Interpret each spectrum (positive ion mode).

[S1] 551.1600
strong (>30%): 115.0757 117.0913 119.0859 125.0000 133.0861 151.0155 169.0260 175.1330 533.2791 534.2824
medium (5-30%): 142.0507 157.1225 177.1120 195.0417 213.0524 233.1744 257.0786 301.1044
Fragments with one fitting formula: 142.0507 C6H8NO3+, 119.0859 C9H11+, 117.0913 C6H13O2+, 115.0757 C6H11O2+. No formula scored well. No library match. tR 36.2 min.

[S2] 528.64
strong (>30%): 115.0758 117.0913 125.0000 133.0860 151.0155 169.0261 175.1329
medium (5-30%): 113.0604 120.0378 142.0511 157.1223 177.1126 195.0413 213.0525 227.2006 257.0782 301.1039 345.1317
Fragments with one fitting formula: 142.0511 C6H8NO3+, 117.0913 C6H13O2+, 115.0758 C6H11O2+, 113.0604 C6H9O2+. No formula scored well. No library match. tR 36.3 min.

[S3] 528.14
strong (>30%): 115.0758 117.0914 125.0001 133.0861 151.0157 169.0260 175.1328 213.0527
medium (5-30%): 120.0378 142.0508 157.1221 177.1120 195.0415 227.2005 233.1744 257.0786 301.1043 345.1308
Fragments with one fitting formula: 142.0508 C6H8NO3+, 117.0914 C6H13O2+, 115.0758 C6H11O2+. No formula scored well. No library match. tR 36.2 min.

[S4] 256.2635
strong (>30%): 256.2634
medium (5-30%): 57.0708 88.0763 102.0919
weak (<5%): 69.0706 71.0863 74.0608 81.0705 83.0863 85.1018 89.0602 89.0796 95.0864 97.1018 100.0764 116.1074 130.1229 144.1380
Fragments with one fitting formula: 130.1229 C7H16NO+, 116.1074 C6H14NO+, 102.0919 C5H12NO+, 100.0764 C5H10NO+, 97.1018 C7H13+, 88.0763 C4H10NO+, 85.1018 C6H13+, 83.0863 C6H11+, 74.0608 C3H8NO+, 71.0863 C5H11+, 69.0706 C5H9+. No formula scored well. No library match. tR 36.2 min.

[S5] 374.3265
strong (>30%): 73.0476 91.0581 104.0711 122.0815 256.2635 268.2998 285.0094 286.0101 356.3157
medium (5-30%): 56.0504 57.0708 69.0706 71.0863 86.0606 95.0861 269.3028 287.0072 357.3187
Fragments with one fitting formula: 122.0815 C4H12NO3+, 104.0711 C4H10NO2+, 95.0861 C7H11+, 86.0606 C4H8NO+, 71.0863 C5H11+, 69.0706 C5H9+, 57.0708 C4H9+. No formula scored well. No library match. tR 36.1 min.

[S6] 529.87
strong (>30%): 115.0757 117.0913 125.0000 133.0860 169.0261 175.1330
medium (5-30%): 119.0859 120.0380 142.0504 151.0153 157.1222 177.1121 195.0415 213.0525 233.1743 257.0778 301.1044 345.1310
Fragments with one fitting formula: 142.0504 C6H8NO3+, 119.0859 C9H11+, 117.0913 C6H13O2+, 115.0757 C6H11O2+. No formula scored well. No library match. tR 36.1 min.

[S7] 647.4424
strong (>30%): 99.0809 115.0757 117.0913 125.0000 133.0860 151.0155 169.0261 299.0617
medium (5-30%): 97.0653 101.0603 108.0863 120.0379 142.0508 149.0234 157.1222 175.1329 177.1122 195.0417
Fragments with one fitting formula: 142.0508 C6H8NO3+, 117.0913 C6H13O2+, 115.0757 C6H11O2+, 101.0603 C5H9O2+, 99.0809 C6H11O+, 97.0653 C6H9O+. No formula scored well. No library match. tR 36.1 min.

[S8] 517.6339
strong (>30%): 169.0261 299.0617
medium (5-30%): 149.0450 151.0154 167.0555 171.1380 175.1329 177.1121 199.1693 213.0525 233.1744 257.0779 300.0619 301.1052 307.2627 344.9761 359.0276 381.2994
Likely siloxane background ion. (p = 0.95). tR 36.0 min.

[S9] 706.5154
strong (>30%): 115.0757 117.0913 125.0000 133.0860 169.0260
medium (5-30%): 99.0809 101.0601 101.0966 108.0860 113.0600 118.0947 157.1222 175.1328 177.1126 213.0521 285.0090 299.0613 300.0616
Fragments with one fitting formula: 117.0913 C6H13O2+, 115.0757 C6H11O2+, 113.0600 C6H9O2+, 101.0966 C6H13O+, 101.0601 C5H9O2+, 99.0809 C6H11O+. No formula scored well. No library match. tR 36.3 min.

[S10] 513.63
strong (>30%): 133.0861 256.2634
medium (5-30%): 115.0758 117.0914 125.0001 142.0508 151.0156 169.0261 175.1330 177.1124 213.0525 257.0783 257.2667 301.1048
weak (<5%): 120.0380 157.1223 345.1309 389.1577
Fragments with one fitting formula: 142.0508 C6H8NO3+, 117.0914 C6H13O2+, 115.0758 C6H11O2+. No formula scored well. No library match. tR 36.1 min.

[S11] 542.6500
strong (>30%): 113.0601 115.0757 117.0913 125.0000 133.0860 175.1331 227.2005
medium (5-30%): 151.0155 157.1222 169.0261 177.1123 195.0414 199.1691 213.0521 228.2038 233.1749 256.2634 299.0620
Fragments with one fitting formula: 117.0913 C6H13O2+, 115.0757 C6H11O2+, 113.0601 C6H9O2+. No formula scored well. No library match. tR 36.1 min.

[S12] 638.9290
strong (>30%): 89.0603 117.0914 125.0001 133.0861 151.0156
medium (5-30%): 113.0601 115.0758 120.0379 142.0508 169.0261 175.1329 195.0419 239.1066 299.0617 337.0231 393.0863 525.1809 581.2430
Fragments with one fitting formula: 142.0508 C6H8NO3+, 117.0914 C6H13O2+, 115.0758 C6H11O2+, 113.0601 C6H9O2+, 89.0603 C4H9O2+. Commonly read as 89.0603 (polyethylene glycol unit), though other structures fit. No formula scored well. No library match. tR 36.1 min.

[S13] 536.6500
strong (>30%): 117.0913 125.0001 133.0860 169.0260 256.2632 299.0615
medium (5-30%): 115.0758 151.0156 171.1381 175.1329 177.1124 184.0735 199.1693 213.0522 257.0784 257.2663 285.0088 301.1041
Fragments with one fitting formula: 117.0913 C6H13O2+, 115.0758 C6H11O2+. No formula scored well. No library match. tR 36.1 min.

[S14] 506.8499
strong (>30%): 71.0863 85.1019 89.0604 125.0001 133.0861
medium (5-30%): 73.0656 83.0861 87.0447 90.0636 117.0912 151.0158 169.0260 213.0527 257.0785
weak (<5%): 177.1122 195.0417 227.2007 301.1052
Fragments with one fitting formula: 117.0912 C6H13O2+, 89.0604 C4H9O2+, 87.0447 C4H7O2+, 85.1019 C6H13+, 83.0861 C6H11+, 73.0656 C4H9O+, 71.0863 C5H11+. Commonly read as 89.0604 (polyethylene glycol unit), though other structures fit. No formula scored well. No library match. tR 36.1 min.

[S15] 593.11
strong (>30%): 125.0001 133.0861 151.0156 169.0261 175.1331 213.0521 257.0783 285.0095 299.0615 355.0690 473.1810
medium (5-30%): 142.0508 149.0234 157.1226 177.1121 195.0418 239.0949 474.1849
Fragments with one fitting formula: 142.0508 C6H8NO3+. No formula scored well. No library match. tR 36.1 min.

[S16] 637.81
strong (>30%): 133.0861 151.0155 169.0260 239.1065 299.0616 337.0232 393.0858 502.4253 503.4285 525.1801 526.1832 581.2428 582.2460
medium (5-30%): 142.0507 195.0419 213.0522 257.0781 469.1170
Fragments with one fitting formula: 142.0507 C6H8NO3+. No formula scored well. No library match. tR 36.1 min.

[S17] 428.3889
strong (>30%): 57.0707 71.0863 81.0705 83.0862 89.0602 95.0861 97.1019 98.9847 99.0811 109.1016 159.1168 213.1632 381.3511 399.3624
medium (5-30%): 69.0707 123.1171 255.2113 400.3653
Fragments with one fitting formula: 123.1171 C9H15+, 109.1016 C8H13+, 99.0811 C6H11O+, 97.1019 C7H13+, 95.0861 C7H11+, 89.0602 C4H9O2+, 83.0862 C6H11+, 81.0705 C6H9+, 71.0863 C5H11+, 69.0707 C5H9+, 57.0707 C4H9+. Commonly read as 89.0602 (polyethylene glycol unit), though other structures fit. No formula scored well. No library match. tR 36.1 min.

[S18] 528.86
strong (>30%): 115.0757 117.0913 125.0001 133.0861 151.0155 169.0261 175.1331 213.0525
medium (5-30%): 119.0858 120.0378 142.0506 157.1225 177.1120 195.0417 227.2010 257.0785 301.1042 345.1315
Fragments with one fitting formula: 142.0506 C6H8NO3+, 119.0858 C9H11+, 117.0913 C6H13O2+, 115.0757 C6H11O2+. No formula scored well. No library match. tR 36.0 min.

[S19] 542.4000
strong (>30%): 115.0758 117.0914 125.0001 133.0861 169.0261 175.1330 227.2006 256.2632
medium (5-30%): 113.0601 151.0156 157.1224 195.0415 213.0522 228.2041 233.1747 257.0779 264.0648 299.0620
Fragments with one fitting formula: 117.0914 C6H13O2+, 115.0758 C6H11O2+, 113.0601 C6H9O2+. No formula scored well. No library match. tR 36.1 min.

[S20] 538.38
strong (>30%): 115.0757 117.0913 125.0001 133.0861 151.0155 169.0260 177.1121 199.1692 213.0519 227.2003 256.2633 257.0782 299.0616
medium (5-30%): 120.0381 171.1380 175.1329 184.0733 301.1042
Fragments with one fitting formula: 117.0913 C6H13O2+, 115.0757 C6H11O2+. No formula scored well. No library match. tR 36.1 min.

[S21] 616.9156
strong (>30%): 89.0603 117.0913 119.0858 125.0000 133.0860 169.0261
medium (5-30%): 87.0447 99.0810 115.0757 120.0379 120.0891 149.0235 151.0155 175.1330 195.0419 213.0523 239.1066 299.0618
Fragments with one fitting formula: 119.0858 C9H11+, 117.0913 C6H13O2+, 115.0757 C6H11O2+, 99.0810 C6H11O+, 89.0603 C4H9O2+, 87.0447 C4H7O2+. Commonly read as 89.0603 (polyethylene glycol unit), though other structures fit. No formula scored well. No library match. tR 36.1 min.

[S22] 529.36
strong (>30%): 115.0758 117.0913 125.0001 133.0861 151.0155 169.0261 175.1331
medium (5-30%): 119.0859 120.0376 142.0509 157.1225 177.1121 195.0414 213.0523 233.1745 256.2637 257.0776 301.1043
Fragments with one fitting formula: 142.0509 C6H8NO3+, 119.0859 C9H11+, 117.0913 C6H13O2+, 115.0758 C6H11O2+. No formula scored well. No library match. tR 36.0 min.

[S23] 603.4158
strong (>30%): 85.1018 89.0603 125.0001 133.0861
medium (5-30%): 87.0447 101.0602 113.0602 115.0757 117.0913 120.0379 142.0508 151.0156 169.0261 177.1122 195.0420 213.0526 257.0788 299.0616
Fragments with one fitting formula: 142.0508 C6H8NO3+, 117.0913 C6H13O2+, 115.0757 C6H11O2+, 113.0602 C6H9O2+, 101.0602 C5H9O2+, 89.0603 C4H9O2+, 87.0447 C4H7O2+, 85.1018 C6H13+. Commonly read as 89.0603 (polyethylene glycol unit), though other structures fit. No formula scored well. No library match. tR 36.1 min.

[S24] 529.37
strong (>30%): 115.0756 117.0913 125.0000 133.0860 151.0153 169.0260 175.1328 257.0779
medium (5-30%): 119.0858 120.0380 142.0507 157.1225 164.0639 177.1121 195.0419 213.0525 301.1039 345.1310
Fragments with one fitting formula: 142.0507 C6H8NO3+, 119.0858 C9H11+, 117.0913 C6H13O2+, 115.0756 C6H11O2+. No formula scored well. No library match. tR 36.2 min.

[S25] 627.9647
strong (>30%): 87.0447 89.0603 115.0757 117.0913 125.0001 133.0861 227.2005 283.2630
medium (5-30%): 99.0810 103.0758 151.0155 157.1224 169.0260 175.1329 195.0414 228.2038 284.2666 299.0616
Fragments with one fitting formula: 117.0913 C6H13O2+, 115.0757 C6H11O2+, 103.0758 C5H11O2+, 99.0810 C6H11O+, 89.0603 C4H9O2+, 87.0447 C4H7O2+. Commonly read as 89.0603 (polyethylene glycol unit), though other structures fit. No formula scored well. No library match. tR 36.0 min.

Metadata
Source: Theonella swinhoei
Instrument: Q Exactive
Study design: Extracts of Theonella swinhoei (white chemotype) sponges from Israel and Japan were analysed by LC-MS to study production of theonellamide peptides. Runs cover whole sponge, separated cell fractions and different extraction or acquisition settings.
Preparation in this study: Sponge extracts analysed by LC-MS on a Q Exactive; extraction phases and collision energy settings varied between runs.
Project: Theonella swinhoei (white chemotype)
Repository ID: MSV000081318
